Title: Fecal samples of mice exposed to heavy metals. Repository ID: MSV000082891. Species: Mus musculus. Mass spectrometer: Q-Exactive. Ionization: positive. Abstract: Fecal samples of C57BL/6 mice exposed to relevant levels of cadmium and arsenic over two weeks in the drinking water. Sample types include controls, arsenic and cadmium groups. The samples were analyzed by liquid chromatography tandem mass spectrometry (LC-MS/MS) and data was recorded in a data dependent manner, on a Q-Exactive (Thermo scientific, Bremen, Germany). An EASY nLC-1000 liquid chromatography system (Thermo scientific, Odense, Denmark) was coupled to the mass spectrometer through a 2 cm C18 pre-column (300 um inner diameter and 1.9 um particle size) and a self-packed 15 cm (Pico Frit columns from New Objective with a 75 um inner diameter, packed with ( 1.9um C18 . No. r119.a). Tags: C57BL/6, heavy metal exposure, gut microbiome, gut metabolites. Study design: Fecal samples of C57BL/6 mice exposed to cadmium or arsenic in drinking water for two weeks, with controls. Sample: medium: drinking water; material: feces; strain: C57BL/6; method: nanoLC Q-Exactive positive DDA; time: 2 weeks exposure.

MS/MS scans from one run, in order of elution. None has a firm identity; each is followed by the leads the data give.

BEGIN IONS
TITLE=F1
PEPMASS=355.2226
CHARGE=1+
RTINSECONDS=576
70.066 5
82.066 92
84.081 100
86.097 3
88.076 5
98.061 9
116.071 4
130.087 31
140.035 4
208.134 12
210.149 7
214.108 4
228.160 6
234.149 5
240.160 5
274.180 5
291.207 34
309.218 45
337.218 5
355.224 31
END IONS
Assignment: The ion is C18H31N2O5+. A better scan would help confirm this.
Peaks:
- 70.066 = C4H8N+
- 82.066 = C5H8N+
- 84.081 = C5H10N+
- 88.076 = C4H10NO+
- 98.061 = C5H8NO+
- 116.071 = C5H10NO2+
- 130.087 = C6H12NO2+
- 208.134 = C12H18NO2+
- 210.149 = C12H20NO2+
- 228.160 = C12H22NO3+
- 234.149 = C14H20NO2+
- 240.160 = C13H22NO3+
- 274.180 = C17H24NO2+ loss of CH7NO3
- 291.207 = C17H27N2O2+ loss of CH2O2 + H2O
- 309.218 = C17H29N2O3+ loss of CH2O2
- 355.224 = C18H31N2O5+ (precursor)

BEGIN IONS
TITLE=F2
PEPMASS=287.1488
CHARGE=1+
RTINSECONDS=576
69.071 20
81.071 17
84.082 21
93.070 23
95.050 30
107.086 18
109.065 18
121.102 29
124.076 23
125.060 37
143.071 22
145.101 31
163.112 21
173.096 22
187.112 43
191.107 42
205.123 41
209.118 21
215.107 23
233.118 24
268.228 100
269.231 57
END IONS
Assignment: Mass differences fit 3 H2O to 233.118, C6H12O6 to 107.086. Low-mass fragments fit 121.102 C9H13+, 109.065 C7H9O+, 107.086 C8H11+, 95.050 C6H7O+, 93.070 C7H9+, 84.082 C5H10N+, 81.071 C6H9+, 69.071 C5H9+. Commonly read as 84.082 (lysine or pipecolate immonium), though other structures fit. No confident formula. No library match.

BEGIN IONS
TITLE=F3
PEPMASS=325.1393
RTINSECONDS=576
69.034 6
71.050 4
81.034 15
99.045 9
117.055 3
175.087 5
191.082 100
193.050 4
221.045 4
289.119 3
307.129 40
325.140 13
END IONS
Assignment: [M+H]+ of C15H20N2O6, probably Quinoxalinedione + 2Methyl +, Cc1cc2[nH]c(=O)c(=O)n(CC(O)C(O)C(O)CO)c2cc1C.
Peaks:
- 69.034 = C4H5O+
- 81.034 = C5H5O+
- 99.045 = C5H7O2+
- 175.087 = C10H11N2O+
- 191.082 = C10H11N2O2+ (piece *n1c(=O)c(=O)[nH]c2cc(C)c(C)cc21)
- 193.050 = C10H9O4+
- 307.129 = C15H19N2O5+ loss of H2O
- 325.140 = C15H21N2O6+ (precursor)
Chance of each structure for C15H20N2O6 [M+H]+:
- 84% Quinoxalinedione + 2Methyl +, Cc1cc2[nH]c(=O)c(=O)n(CC(O)C(O)C(O)CO)c2cc1C
- 16% not listed

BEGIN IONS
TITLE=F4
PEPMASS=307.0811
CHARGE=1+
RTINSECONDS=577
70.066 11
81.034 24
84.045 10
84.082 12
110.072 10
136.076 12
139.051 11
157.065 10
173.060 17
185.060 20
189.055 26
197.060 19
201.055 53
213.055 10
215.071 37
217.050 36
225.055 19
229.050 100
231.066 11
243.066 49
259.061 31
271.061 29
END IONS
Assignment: Mass differences fit 2 H2O to 271.061, CH2O2 + H2O to 243.066. Low-mass fragments fit 139.051 C6H7N2O2+, 110.072 C5H8N3+, 84.082 C5H10N+, 84.045 C4H6NO+, 81.034 C5H5O+, 70.066 C4H8N+. No confident formula. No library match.

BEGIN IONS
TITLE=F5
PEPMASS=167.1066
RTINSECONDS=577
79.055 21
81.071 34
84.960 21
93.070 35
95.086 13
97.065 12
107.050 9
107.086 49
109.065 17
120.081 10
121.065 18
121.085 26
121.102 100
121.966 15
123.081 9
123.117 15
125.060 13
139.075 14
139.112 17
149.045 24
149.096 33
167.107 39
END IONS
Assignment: Mass differences fit H2O to 149.096, CH2O2 to 121.102, C2H6O to 121.065, C2H4O2 to 107.086. Candidate ion formulas, none certain: C10H15O2+ (77% of fragment height). Under C10H15O2+: fragments: 149.096 C10H13O+, 139.112 C9H15O+, 139.075 C8H11O2+, 125.060 C7H9O2+, 123.117 C9H15+, 123.081 C8H11O+, 121.102 C9H13+, 121.065 C8H9O+, 109.065 C7H9O+, 107.086 C8H11+, 107.050 C7H7O+, 97.065 C6H9O+, 95.086 C7H11+, 93.070 C7H9+, 81.071 C6H9+, 79.055 C6H7+. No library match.

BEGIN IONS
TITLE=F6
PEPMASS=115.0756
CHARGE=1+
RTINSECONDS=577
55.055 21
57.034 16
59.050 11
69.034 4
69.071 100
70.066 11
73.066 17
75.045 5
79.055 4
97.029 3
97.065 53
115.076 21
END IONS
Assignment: Mass differences fit H2O to 97.065, C2H2O to 73.066, CH2O2 to 69.071, C2H4O2 to 55.055. Low-mass fragments fit 97.065 C6H9O+, 73.066 C4H9O+, 70.066 C4H8N+, 69.071 C5H9+, 59.050 C3H7O+, 57.034 C3H5O+, 55.055 C4H7+. No confident formula. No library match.

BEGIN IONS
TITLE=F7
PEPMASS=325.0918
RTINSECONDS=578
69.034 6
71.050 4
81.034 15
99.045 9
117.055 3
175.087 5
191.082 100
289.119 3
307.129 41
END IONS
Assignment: Best ion formula, uncertain: C15H17O8+. This ion alone may not settle the call. Some main peaks are unassigned, so the spectrum may be mixed.

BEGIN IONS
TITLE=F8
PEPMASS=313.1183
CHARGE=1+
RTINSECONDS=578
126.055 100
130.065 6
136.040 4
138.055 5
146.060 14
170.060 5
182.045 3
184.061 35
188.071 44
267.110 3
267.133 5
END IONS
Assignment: [M+H]+ of C17H16N2O4; a weak lead is Calipyridone C, Cc1cc(O)cc(=O)n1C(Cc1c[nH]c2ccccc12)C(=O)O or something close to it.
Peaks:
- 126.055 = C6H8NO2+
- 130.065 = C9H8N+
- 136.040 = C7H6NO2+
- 138.055 = C7H8NO2+
- 146.060 = C9H8NO+
- 170.060 = C11H8NO+
- 184.061 = C8H10NO4+
- 188.071 = C11H10NO2+
Chance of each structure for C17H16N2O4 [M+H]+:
- 50% Calipyridone C, Cc1cc(O)cc(=O)n1C(Cc1c[nH]c2ccccc12)C(=O)O
- 3% 2-(2,6-dihydroxyanilino)-3-(1H-indol-3-yl)propanoic acid, O=C(O)C(Cc1c[nH]c2ccccc12)Nc1c(O)cccc1O
- 47% not listed

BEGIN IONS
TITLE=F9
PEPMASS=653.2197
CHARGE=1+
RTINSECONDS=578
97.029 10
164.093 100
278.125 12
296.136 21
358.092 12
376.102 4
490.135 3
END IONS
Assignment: [M+H]+ of C24H33N10O10P; a weak lead is CN(C)c1ncnc2c1ncn2C1OC(COP(=O)(O)OCC2OC(n3cnc4c(N(C)C)ncnc43)C(O)C2O)C(O)C1O or something close to it. Class: Purine nucleotides.
Peaks:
- 97.029 = C5H5O2+
Chance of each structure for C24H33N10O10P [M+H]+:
- 35% CN(C)c1ncnc2c1ncn2C1OC(COP(=O)(O)OCC2OC(n3cnc4c(N(C)C)ncnc43)C(O)C2O)C(O)C1O
- 5% CN(C)c1ncnc2c1ncn2C1OC(COP(=O)(O)OC2C(CO)OC(n3cnc4c(N(C)C)ncnc43)C2O)C(O)C1O (in silico)
- 5% CN(C)c1ncnc2c1ncn2C1OC(COP(=O)(O)OC2C(O)C(CO)OC2n2cnc3c(N(C)C)ncnc32)C(O)C1O (in silico)
- 55% not listed

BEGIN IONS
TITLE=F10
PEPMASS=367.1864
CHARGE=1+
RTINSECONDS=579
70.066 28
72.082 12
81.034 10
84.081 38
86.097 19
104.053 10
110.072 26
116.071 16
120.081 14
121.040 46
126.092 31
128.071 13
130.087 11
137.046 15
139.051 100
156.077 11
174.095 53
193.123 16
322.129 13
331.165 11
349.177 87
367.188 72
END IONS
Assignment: Best ion formula, uncertain: C18H27N2O6+.
Peaks:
- 70.066 = C4H8N+
- 72.082 = C4H10N+
- 81.034 = C5H5O+
- 84.081 = C5H10N+
- 86.097 = C5H12N+
- 116.071 = C5H10NO2+
- 120.081 = C8H10N+
- 121.040 = C6H5N2O+
- 126.092 = C7H12NO+
- 128.071 = C6H10NO2+
- 130.087 = C6H12NO2+
- 139.051 = C6H7N2O2+
- 193.123 = C12H17O2+
- 322.129 = C16H20NO6+ loss of C2H7N
- 349.177 = C18H25N2O5+ loss of H2O
- 367.188 = C18H27N2O6+ (precursor)

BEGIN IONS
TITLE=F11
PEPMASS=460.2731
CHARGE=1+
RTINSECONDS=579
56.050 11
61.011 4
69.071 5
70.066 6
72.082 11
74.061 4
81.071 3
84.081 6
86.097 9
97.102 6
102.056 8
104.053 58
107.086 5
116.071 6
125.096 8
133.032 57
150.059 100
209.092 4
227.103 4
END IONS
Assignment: Best ion formula, uncertain: C23H42NO6S+.
Peaks:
- 56.050 = C3H6N+
- 69.071 = C5H9+
- 70.066 = C4H8N+
- 72.082 = C4H10N+
- 84.081 = C5H10N+
- 86.097 = C5H12N+
- 97.102 = C7H13+
- 102.056 = C4H8NO2+
- 104.053 = C4H10NS+
- 107.086 = C8H11+
- 116.071 = C5H10NO2+
- 125.096 = C8H13O+
- 133.032 = C5H9O2S+
- 150.059 = C5H12NO2S+

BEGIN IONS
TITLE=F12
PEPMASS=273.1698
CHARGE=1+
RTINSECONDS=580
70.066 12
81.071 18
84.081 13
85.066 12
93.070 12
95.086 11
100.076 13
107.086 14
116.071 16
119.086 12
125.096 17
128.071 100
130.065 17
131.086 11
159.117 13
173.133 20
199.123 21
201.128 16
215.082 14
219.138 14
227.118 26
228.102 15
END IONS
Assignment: Mass differences fit 3 H2O to 219.138. Low-mass fragments fit 130.065 C9H8N+, 107.086 C8H11+, 100.076 C5H10NO+, 95.086 C7H11+, 93.070 C7H9+, 85.066 C5H9O+, 84.081 C5H10N+, 81.071 C6H9+, 70.066 C4H8N+. Commonly read as 130.065 (indole methylene), though other structures fit. No confident formula. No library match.

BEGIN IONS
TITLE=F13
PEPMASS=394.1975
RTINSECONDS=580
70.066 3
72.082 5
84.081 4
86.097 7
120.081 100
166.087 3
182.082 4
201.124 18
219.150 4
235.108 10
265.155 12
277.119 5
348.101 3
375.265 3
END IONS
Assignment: Ion C19H28N3O6+, likely [M+H]+ of C19H27N3O6; structure open.
Peaks:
- 72.082 = C4H10N+
- 86.097 = C5H12N+
- 120.081 = C8H10N+
- 182.082 = C9H12NO3+
- 201.124 = C9H17N2O3+
- 235.108 = C12H15N2O3+
- 265.155 = C14H21N2O3+
- 277.119 = C14H17N2O4+
Chance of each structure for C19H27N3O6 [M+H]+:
- 19% Phe-Asp-Ile, CCC(C)C(NC(=O)C(CC(=O)O)NC(=O)C(N)Cc1ccccc1)C(=O)O
- 13% Phe-Asp-Leu, CC(C)CC(NC(=O)C(CC(=O)O)NC(=O)C(N)Cc1ccccc1)C(=O)O
- 68% not listed

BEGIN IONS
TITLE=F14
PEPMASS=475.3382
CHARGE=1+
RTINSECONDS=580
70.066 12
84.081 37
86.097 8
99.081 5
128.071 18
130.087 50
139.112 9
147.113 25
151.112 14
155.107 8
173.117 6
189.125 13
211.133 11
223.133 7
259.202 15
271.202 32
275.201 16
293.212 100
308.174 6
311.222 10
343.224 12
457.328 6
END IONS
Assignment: Best ion formula, uncertain: C24H47N2O7+.
Peaks:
- 70.066 = C4H8N+
- 84.081 = C5H10N+
- 86.097 = C5H12N+
- 99.081 = C6H11O+
- 128.071 = C6H10NO2+
- 130.087 = C6H12NO2+
- 139.112 = C9H15O+
- 147.113 = C6H15N2O2+
- 151.112 = C10H15O+
- 155.107 = C9H15O2+
- 173.117 = C9H17O3+
- 189.125 = C8H17N2O3+
- 211.133 = C12H19O3+
- 223.133 = C13H19O3+
- 259.202 = C13H27N2O3+
- 271.202 = C14H27N2O3+
- 311.222 = C18H31O4+
- 343.224 = C17H31N2O5+
- 457.328 = C24H45N2O6+ loss of H2O

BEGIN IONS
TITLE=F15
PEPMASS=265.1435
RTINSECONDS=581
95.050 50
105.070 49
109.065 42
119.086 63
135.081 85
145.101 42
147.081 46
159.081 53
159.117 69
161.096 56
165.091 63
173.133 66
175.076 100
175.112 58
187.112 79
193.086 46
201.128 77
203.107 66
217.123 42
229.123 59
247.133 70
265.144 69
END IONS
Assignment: Mass differences fit H2O to 247.133, 2 H2O to 229.123, CH2O2 + H2O to 201.128, C6H10O4 to 119.086. Low-mass fragments fit 173.133 C13H17+, 159.117 C12H15+, 145.101 C11H13+, 119.086 C9H11+, 109.065 C7H9O+, 105.070 C8H9+, 95.050 C6H7O+. No confident formula. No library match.
